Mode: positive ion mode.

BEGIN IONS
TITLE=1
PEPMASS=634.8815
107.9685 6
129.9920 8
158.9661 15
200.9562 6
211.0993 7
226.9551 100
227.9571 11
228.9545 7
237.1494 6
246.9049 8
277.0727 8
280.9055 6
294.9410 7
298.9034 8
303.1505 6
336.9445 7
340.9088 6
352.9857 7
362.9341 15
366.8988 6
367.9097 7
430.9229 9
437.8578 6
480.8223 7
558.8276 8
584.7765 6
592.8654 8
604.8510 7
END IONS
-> Reads as inorganic or metal-containing ion. Retention time: 9.8 min.

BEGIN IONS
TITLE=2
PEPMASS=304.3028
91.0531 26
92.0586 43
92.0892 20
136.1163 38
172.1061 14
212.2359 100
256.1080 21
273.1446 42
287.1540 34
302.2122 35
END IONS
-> Composition C21H38N+; not identified further. Much of the strong signal is not assigned to this ion. Retention time: 10.0 min.

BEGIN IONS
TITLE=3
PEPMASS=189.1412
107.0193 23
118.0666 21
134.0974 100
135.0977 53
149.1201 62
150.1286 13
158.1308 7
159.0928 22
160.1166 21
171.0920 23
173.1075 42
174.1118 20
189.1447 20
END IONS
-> Ion C12H17N2+, likely [M+H]+ of C12H16N2; structure open. Retention time: 10.0 min.
Peak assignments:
- 173.1075 C11H13N2+ (CH4 lost)
- 159.0928 C10H11N2+ (C2H6 lost)
- 150.1286 C10H16N+ (C2HN lost)
- 149.1201 C10H15N+•
- 134.0974 C9H12N+ (C3H5N lost)
- 118.0666 C8H8N+ (C4H9N lost)

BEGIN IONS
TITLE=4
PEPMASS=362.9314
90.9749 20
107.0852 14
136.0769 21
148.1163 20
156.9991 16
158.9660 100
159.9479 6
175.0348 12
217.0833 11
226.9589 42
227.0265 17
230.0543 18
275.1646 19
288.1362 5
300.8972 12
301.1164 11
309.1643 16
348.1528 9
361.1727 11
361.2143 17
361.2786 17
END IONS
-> Probably not a sample metabolite as such: salt cluster ion, C5H5O10Na6+. A better scan would help confirm this. Retention time: 10.0 min.

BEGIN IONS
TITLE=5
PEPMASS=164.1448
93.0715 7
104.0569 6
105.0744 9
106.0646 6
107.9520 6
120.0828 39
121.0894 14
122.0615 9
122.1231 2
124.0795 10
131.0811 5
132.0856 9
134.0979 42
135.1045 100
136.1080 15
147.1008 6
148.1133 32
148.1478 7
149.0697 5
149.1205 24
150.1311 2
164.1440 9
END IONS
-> Ion C11H18N+, likely [M+H]+ of C11H17N; structure open. A better scan would help confirm this. Retention time: 10.0 min.
Peak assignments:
- 164.1440 C11H18N+ precursor
- 149.1205 C10H15N+•
- 148.1133 C10H14N+ (CH4 lost)
- 135.1045 C9H13N+•
- 134.0979 C9H12N+ (C2H6 lost)
- 121.0894 C8H11N+•

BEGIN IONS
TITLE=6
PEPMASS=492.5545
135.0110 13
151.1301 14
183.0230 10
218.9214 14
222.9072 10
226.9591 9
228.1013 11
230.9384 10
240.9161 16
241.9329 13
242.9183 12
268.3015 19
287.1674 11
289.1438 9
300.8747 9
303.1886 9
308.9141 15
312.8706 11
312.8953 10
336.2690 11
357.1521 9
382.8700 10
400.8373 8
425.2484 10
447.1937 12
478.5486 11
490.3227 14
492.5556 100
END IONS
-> Tentative composition C34H70N+. Much of the strong signal is not assigned to this ion. Retention time: 10.1 min.

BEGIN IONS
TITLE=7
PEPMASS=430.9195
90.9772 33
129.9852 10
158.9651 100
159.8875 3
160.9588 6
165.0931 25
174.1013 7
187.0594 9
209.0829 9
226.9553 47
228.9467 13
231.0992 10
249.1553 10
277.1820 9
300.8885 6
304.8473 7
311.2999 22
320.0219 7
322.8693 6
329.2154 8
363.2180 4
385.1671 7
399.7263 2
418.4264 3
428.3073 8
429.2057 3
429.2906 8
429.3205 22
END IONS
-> Reads as inorganic or metal-containing ion. Retention time: 10.1 min.

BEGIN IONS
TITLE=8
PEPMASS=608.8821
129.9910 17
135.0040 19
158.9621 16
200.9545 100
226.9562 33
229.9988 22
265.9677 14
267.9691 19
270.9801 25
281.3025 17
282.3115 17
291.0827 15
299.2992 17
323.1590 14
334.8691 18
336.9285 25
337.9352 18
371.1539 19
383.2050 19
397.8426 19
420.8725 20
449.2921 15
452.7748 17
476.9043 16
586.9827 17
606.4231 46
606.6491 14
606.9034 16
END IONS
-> Reads as inorganic or metal-containing ion. Retention time: 10.2 min.

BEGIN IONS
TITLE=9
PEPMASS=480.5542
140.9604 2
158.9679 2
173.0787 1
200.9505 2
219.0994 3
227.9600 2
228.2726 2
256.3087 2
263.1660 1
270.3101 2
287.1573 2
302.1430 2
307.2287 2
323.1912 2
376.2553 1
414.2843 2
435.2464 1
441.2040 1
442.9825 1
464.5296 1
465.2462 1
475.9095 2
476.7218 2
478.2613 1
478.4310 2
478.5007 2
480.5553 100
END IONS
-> Tentative composition C33H70N+. A better scan would help confirm this. Retention time: 10.2 min.

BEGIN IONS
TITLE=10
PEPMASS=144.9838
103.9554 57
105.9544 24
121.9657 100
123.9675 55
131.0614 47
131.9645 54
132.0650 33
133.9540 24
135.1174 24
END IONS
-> Reads as inorganic or metal-containing ion. Retention time: 10.2 min.

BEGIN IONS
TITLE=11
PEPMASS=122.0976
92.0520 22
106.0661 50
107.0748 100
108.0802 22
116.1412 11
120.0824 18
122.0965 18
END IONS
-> Composition C8H12N+; not identified further. A better scan would help confirm this. Much of the strong signal is not assigned to this ion. Retention time: 10.3 min.

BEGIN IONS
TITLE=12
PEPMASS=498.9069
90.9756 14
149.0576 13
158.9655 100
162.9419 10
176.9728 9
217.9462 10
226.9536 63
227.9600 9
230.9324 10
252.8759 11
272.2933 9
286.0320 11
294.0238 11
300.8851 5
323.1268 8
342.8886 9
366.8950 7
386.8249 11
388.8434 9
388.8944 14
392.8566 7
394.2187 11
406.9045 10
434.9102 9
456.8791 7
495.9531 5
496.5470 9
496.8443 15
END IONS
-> Reads as inorganic or metal-containing ion. A better scan would help confirm this. Retention time: 10.3 min.

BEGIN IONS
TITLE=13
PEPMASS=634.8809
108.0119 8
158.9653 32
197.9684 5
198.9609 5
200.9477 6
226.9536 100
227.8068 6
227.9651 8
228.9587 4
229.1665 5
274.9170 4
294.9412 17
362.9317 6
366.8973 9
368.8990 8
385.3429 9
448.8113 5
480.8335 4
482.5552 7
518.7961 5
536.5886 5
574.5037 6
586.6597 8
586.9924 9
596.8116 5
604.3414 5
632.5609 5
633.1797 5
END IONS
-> Reads as inorganic or metal-containing ion. Retention time: 10.4 min.

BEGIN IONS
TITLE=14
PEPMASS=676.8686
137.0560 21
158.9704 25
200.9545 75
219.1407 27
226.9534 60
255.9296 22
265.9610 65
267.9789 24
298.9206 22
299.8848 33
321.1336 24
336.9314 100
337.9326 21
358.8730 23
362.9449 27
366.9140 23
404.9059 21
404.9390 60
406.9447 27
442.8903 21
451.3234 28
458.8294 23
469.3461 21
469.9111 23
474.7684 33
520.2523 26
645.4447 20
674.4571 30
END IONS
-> Reads as inorganic or metal-containing ion. Retention time: 10.4 min.

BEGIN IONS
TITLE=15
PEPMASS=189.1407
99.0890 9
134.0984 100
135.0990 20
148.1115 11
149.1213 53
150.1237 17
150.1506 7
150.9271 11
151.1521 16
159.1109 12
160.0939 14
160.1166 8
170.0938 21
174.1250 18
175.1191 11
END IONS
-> Composition C12H17N2+; not identified further. A better scan would help confirm this. Much of the strong signal is not assigned to this ion. Retention time: 10.4 min.

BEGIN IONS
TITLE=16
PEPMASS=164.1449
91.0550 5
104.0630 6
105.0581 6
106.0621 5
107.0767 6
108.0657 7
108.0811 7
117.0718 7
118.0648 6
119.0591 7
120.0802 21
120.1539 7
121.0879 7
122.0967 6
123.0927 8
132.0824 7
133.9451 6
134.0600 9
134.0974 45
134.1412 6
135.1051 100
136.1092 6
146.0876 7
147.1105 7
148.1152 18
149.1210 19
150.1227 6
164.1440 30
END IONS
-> Ion C11H18N+, likely [M+H]+ of C11H17N; structure open. A better scan would help confirm this. Retention time: 10.5 min.
Peak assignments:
- 164.1440 C11H18N+ precursor
- 149.1210 C10H15N+•
- 135.1051 C9H13N+•
- 134.0974 C9H12N+ (C2H6 lost)
- 122.0967 C8H12N+ (C3H6 lost)
- 108.0811 C7H10N+ (C4H8 lost)
- 91.0550 C7H7+ (C4H11N lost)

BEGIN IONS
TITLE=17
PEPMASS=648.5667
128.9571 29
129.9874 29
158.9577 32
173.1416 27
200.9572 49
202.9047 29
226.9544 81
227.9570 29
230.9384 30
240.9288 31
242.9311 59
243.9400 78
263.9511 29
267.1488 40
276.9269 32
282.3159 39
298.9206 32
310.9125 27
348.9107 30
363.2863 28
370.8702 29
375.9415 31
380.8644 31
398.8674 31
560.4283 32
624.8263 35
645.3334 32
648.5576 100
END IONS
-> Reads as inorganic or metal-containing ion. Retention time: 10.5 min.

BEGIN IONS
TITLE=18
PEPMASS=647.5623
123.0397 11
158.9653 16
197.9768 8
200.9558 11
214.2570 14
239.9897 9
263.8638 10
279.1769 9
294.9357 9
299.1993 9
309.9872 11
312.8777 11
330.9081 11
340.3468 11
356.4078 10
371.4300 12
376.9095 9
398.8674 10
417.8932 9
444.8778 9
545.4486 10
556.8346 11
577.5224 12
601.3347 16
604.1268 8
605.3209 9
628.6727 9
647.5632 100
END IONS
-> Reads as inorganic or metal-containing ion. Retention time: 10.6 min.

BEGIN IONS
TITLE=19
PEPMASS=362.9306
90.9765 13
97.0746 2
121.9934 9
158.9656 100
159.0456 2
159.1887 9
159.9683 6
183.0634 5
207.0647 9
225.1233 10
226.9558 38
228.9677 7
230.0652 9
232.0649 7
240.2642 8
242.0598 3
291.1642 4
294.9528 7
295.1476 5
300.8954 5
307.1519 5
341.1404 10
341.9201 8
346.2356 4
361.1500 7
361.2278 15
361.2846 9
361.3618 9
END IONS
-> Reads as inorganic or metal-containing ion. A better scan would help confirm this. Retention time: 10.6 min.

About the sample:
Organism or sample type: Homo sapiens
Mass spectrometer: maXis
Preparation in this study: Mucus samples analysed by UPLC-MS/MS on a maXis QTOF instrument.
This injection: material: sinus mucus
Title: CF sinusitis samples
Keywords: cystic fibrosis, sinusitis, sputum
